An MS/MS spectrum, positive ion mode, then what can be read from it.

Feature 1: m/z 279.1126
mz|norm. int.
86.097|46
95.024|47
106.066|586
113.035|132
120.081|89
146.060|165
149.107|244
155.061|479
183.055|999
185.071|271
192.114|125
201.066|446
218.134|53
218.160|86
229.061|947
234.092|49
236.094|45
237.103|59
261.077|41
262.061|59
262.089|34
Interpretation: Ion C17H15N2O2+, likely [M+H]+ of C17H14N2O2; structure open. A better scan would help confirm this. Confidence 0.76. Retention time: 2.6 min.
Peak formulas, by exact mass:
95.024 = C4H3N2O+
106.066 = C7H8N+
113.035 = C4H5N2O2+
120.081 = C8H10N+
146.060 = C9H8NO+
155.061 = C10H7N2+
183.055 = C11H7N2O+
185.071 = C11H9N2O+
201.066 = C11H9N2O2+
234.092 = C16H12NO+
237.103 = C15H13N2O+

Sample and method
Species: Bacillus subtilis
Study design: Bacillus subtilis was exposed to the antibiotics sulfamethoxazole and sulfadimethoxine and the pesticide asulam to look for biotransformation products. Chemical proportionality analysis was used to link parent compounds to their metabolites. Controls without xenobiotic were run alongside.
Treatment: untreated control
Data set: ChemProp2-Xenobiotic Metabolism
MassIVE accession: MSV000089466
